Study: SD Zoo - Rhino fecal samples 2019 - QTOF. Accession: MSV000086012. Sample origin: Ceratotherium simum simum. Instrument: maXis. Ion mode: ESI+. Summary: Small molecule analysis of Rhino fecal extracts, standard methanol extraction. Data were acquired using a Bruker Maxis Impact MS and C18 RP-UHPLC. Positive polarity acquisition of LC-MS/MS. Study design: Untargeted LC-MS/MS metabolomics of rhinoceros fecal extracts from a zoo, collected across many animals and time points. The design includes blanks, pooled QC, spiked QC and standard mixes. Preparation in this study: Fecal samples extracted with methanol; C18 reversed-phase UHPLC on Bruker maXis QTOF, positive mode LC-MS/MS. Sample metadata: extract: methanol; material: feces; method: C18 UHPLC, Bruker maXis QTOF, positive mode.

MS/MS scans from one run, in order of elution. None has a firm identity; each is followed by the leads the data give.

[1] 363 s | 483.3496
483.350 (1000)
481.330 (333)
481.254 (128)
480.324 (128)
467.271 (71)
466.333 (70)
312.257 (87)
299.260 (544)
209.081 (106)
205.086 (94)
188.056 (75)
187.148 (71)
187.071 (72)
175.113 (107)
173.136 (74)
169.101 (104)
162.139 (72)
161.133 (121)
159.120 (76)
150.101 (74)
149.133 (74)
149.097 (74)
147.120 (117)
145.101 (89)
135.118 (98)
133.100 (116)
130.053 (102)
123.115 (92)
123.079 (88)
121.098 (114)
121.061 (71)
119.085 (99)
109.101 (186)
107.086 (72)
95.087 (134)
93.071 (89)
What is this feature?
Small ions: 149.133 C11H17+, 135.118 C10H15+, 95.087 C7H11+, 93.071 C7H9+.

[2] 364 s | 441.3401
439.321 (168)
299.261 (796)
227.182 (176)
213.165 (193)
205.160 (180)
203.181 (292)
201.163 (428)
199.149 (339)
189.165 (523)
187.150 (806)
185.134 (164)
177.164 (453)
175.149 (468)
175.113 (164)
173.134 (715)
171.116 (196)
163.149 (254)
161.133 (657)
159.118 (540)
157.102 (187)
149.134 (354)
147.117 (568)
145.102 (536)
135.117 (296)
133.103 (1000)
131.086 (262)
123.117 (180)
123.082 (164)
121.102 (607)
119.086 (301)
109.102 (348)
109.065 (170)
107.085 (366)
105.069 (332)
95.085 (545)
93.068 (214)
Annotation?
Ion formula C29H45O3+; adduct and structure open. This scan alone may not settle the call. Confidence 0.97.
Chance of each structure for C29H44O3 [M+H]+: 11% Akebonic Acid, C=C1CCC2(C(=O)O)CCC3(C)C(=CCC4C5(C)CCC(O)C(C)(C)C5CCC43C)C2C1; 89% none of these
Peak assignments: 213.165 C16H21+; 205.160 C14H21O+; 201.163 C15H21+; 199.149 C15H19+; 185.134 C14H17+; 177.164 C13H21+; 175.149 C13H19+; 173.134 C13H17+; 171.116 C13H15+; 163.149 C12H19+; 161.133 C12H17+; 157.102 C12H13+; 149.134 C11H17+; 147.117 C11H15+; 145.102 C11H13+; 135.117 C10H15+; 131.086 C10H11+; 123.117 C9H15+; 121.102 C9H13+; 119.086 C9H11+; 109.102 C8H13+; 109.065 C7H9O+; 107.085 C8H11+; 105.069 C8H9+; 95.085 C7H11+; 93.068 C7H9+

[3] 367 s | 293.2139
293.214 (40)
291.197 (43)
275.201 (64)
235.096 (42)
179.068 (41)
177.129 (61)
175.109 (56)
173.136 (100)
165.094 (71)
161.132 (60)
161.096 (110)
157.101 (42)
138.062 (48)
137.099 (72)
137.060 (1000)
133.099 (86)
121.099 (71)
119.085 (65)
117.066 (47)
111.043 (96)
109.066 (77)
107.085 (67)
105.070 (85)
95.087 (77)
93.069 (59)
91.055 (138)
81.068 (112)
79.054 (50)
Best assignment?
Ion formula probably C18H29O3+. This scan alone may not settle the call. Confidence 0.73.
Peak assignments: 275.201 C18H27O2+ (loss of H2O); 179.068 C10H11O3+; 175.109 C12H15O+; 161.132 C12H17+; 161.096 C11H13O+; 157.101 C12H13+; 137.060 C8H9O2+; 133.099 C10H13+; 121.099 C9H13+; 119.085 C9H11+; 111.043 C6H7O2+; 107.085 C8H11+; 105.070 C8H9+; 95.087 C7H11+; 93.069 C7H9+; 91.055 C7H7+; 81.068 C6H9+; 79.054 C6H7+

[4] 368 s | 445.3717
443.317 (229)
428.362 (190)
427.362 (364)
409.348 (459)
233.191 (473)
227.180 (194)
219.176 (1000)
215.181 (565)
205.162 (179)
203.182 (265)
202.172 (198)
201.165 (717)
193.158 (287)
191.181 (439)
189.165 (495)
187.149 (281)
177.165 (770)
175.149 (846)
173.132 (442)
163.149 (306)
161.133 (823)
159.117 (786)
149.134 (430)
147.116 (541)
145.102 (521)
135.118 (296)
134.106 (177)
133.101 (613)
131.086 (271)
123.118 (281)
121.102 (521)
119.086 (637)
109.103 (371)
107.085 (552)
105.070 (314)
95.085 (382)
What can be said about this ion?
C29H49O3+; most likely C29H48O3 as [M+H]+. No structure assigned. Confidence 0.71.
Peak assignments: 409.348 C29H45O+ (loss of 2 H2O); 233.191 C16H25O+; 227.180 C17H23+; 219.176 C15H23O+; 215.181 C16H23+; 201.165 C15H21+; 193.158 C13H21O+; 191.181 C14H23+; 189.165 C14H21+; 187.149 C14H19+; 177.165 C13H21+; 175.149 C13H19+; 173.132 C13H17+; 163.149 C12H19+; 161.133 C12H17+; 159.117 C12H15+; 149.134 C11H17+; 147.116 C11H15+; 145.102 C11H13+; 135.118 C10H15+; 133.101 C10H13+; 131.086 C10H11+; 121.102 C9H13+; 119.086 C9H11+; 107.085 C8H11+; 105.070 C8H9+; 95.085 C7H11+

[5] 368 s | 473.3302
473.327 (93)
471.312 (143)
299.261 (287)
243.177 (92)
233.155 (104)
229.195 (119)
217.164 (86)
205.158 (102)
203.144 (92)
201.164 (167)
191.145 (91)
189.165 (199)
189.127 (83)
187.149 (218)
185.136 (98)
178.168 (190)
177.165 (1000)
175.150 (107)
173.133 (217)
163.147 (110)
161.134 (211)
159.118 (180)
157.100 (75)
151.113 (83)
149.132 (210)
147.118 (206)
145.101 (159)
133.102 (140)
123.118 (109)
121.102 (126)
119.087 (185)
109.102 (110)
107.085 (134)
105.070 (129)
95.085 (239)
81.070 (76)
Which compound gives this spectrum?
C29H45O5+; most likely C29H44O5 as [M+H]+. No structure assigned. This scan alone may not settle the call. Confidence 0.90.
Peak assignments: 473.327 C29H45O5+ precursor; 233.155 C15H21O2+; 229.195 C17H25+; 205.158 C14H21O+; 203.144 C14H19O+; 201.164 C15H21+; 189.165 C14H21+; 189.127 C13H17O+; 187.149 C14H19+; 177.165 C13H21+; 175.150 C13H19+; 173.133 C13H17+; 163.147 C12H19+; 161.134 C12H17+; 159.118 C12H15+; 157.100 C12H13+; 151.113 C10H15O+; 149.132 C11H17+; 147.118 C11H15+; 145.101 C11H13+; 133.102 C10H13+; 123.118 C9H15+; 121.102 C9H13+; 109.102 C8H13+; 107.085 C8H11+; 105.070 C8H9+; 95.085 C7H11+; 81.070 C6H9+

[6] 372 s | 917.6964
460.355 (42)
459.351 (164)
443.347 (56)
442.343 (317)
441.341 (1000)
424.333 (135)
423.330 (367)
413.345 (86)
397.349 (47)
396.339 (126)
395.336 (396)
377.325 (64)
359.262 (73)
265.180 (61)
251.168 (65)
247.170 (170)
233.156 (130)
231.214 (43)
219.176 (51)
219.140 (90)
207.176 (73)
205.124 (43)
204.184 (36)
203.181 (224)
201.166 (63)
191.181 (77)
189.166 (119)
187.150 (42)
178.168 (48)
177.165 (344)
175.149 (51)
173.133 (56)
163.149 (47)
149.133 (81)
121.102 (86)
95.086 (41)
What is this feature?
Ion formula C58H93O8+; adduct and structure open.

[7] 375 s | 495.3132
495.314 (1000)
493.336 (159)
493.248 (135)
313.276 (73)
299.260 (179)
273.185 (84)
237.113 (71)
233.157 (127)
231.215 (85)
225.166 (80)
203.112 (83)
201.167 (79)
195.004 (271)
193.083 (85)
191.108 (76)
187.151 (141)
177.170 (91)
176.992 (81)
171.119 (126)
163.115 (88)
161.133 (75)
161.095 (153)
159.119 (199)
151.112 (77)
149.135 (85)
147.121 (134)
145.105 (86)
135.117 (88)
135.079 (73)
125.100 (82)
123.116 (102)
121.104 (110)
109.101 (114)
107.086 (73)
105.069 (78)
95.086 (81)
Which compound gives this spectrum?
Small ions: 135.117 C10H15+, 109.101 C8H13+.

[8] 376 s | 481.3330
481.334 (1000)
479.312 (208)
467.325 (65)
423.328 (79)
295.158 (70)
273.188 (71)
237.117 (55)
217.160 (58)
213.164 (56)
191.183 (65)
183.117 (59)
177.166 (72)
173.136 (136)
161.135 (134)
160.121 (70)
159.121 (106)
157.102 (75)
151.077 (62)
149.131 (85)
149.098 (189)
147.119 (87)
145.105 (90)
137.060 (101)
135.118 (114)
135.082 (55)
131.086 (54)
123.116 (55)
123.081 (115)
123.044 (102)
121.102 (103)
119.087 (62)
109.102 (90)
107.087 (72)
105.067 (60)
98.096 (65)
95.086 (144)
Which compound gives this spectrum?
Small ions: 135.118 C10H15+, 121.102 C9H13+, 109.102 C8H13+, 107.087 C8H11+, 98.096 C6H12N+, 95.086 C7H11+.

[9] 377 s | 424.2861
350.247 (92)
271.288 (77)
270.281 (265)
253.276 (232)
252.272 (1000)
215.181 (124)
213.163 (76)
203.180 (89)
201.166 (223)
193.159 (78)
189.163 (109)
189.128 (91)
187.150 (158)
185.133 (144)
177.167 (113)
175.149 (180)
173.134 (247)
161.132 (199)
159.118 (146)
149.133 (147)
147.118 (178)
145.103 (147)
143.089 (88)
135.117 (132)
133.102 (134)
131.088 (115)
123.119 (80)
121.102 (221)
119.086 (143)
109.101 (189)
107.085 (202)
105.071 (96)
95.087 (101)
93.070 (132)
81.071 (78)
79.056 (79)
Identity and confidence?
Ion formula probably C20H43NO6P+. This scan alone may not settle the call. Confidence 0.76.
Peak assignments: 350.247 C17H37NO4P+ (loss of C3H6O2); 270.281 C17H36NO+; 215.181 C16H23+; 213.163 C16H21+; 203.180 C15H23+; 193.159 C13H21O+; 189.163 C14H21+; 189.128 C13H17O+; 185.133 C14H17+; 175.149 C13H19+; 161.132 C12H17+; 159.118 C12H15+; 149.133 C11H17+; 147.118 C11H15+; 135.117 C10H15+; 133.102 C10H13+; 121.102 C9H13+; 119.086 C9H11+; 109.101 C8H13+; 107.085 C8H11+; 105.071 C8H9+; 95.087 C7H11+; 93.070 C7H9+; 81.071 C6H9+; 79.056 C6H7+

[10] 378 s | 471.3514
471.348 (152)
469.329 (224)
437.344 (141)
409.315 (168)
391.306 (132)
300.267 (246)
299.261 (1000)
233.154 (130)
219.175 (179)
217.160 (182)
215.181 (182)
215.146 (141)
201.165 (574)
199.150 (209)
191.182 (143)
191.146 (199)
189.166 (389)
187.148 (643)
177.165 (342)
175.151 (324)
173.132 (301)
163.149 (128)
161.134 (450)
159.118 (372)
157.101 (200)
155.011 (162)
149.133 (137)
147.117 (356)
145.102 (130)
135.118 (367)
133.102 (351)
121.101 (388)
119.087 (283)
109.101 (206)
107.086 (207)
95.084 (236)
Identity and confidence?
Ion formula probably C30H47O4+. This scan alone may not settle the call. Confidence 0.76.
Peak assignments: 471.348 C30H47O4+ precursor; 233.154 C15H21O2+; 219.175 C15H23O+; 217.160 C15H21O+; 201.165 C15H21+; 199.150 C15H19+; 187.148 C14H19+; 177.165 C13H21+; 173.132 C13H17+; 163.149 C12H19+; 161.134 C12H17+; 159.118 C12H15+; 157.101 C12H13+; 149.133 C11H17+; 147.117 C11H15+; 145.102 C11H13+; 135.118 C10H15+; 133.102 C10H13+; 121.101 C9H13+; 119.087 C9H11+; 109.101 C8H13+; 107.086 C8H11+; 95.084 C7H11+

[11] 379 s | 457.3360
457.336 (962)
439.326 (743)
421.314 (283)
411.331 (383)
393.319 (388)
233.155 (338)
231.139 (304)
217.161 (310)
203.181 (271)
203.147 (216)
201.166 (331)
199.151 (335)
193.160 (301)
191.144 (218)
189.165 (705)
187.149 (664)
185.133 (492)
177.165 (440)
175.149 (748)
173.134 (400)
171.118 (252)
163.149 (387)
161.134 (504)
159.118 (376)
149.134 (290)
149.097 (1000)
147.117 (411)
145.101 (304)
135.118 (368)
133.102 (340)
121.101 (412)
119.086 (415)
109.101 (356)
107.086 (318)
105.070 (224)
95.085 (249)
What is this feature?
Ranked ion formulas (unconfirmed): C23H45N4O5+, score 0.50; C28H45N2O3+, score 0.13. Precursor loses H2O to 439.326, 2 H2O to 421.314, CH2O2 to 411.331, CH2O2 + H2O to 393.319. Small ions: 163.149 C12H19+, 149.134 C11H17+, 135.118 C10H15+, 121.101 C9H13+.

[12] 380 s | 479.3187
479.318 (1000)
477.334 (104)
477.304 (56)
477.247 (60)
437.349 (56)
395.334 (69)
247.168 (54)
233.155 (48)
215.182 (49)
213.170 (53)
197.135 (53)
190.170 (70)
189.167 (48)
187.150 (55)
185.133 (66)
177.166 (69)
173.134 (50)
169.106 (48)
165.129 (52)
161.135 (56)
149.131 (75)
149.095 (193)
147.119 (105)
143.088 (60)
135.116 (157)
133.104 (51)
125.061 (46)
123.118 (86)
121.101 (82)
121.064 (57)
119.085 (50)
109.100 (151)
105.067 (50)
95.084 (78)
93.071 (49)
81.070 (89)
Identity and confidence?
Ranked ion formulas (unconfirmed): C28H47O4S+, score 0.15. Small ions: 123.118 C9H15+, 121.101 C9H13+, 93.071 C7H9+, 81.070 C6H9+.

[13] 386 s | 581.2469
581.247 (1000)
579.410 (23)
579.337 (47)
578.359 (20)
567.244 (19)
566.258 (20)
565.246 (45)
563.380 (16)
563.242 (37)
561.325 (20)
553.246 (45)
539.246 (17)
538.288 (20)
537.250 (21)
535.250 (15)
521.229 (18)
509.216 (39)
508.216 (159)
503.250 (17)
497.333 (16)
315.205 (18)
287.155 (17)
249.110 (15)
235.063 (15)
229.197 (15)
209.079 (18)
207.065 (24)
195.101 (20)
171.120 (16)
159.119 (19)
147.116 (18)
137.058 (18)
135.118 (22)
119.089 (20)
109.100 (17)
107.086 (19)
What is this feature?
Precursor loses C2H4O2 to 521.229. Small ions: 107.086 C8H11+.

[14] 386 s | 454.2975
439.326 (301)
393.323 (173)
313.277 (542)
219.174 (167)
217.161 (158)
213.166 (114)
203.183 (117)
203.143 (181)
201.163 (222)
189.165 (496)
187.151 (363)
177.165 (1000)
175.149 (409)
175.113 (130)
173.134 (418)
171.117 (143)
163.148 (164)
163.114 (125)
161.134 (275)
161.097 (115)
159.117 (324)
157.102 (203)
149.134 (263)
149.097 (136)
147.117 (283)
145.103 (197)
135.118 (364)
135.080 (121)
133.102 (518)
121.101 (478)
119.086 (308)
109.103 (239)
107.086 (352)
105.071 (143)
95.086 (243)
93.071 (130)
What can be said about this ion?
A weak lead: LPE 16:0, C21H44NO7P, [M+H]+. This scan alone may not settle the call. Confidence 0.70.
Peak assignments: 219.174 C15H23O+; 203.143 C14H19O+; 201.163 C15H21+; 189.165 C14H21+; 177.165 C13H21+; 175.149 C13H19+; 175.113 C12H15O+; 173.134 C13H17+; 171.117 C13H15+; 163.148 C12H19+; 161.097 C11H13O+; 159.117 C12H15+; 157.102 C12H13+; 149.134 C11H17+; 149.097 C10H13O+; 147.117 C11H15+; 135.118 C10H15+; 135.080 C9H11O+; 133.102 C10H13+; 121.101 C9H13+; 119.086 C9H11+; 107.086 C8H11+; 105.071 C8H9+; 95.086 C7H11+; 93.071 C7H9+

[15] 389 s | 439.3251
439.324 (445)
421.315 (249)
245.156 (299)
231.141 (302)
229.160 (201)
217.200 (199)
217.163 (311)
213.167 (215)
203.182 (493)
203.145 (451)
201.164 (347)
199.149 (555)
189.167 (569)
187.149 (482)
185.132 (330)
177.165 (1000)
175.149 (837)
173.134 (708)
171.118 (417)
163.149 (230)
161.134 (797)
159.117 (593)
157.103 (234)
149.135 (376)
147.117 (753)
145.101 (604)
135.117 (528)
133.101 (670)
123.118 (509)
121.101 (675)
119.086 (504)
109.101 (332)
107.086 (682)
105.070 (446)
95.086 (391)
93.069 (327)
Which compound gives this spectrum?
Ion formula C29H43O3+; adduct and structure open. This scan alone may not settle the call. Confidence 0.94.
Peak assignments: 439.324 C29H43O3+ precursor; 245.156 C16H21O2+; 229.160 C16H21O+; 203.145 C14H19O+; 201.164 C15H21+; 199.149 C15H19+; 187.149 C14H19+; 185.132 C14H17+; 177.165 C13H21+; 175.149 C13H19+; 173.134 C13H17+; 171.118 C13H15+; 163.149 C12H19+; 159.117 C12H15+; 147.117 C11H15+; 145.101 C11H13+; 135.117 C10H15+; 133.101 C10H13+; 123.118 C9H15+; 121.101 C9H13+; 119.086 C9H11+; 109.101 C8H13+; 107.086 C8H11+; 105.070 C8H9+; 95.086 C7H11+; 93.069 C7H9+

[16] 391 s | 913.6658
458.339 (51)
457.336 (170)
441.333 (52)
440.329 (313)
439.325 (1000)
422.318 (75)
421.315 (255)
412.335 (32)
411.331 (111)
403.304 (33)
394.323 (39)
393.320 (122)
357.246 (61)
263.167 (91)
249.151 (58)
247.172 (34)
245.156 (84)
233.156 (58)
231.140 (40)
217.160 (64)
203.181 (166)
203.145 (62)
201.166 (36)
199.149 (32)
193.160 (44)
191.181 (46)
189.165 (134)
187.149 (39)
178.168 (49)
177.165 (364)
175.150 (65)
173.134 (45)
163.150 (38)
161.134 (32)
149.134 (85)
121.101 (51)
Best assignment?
Small ions: 149.134 C11H17+, 121.101 C9H13+.
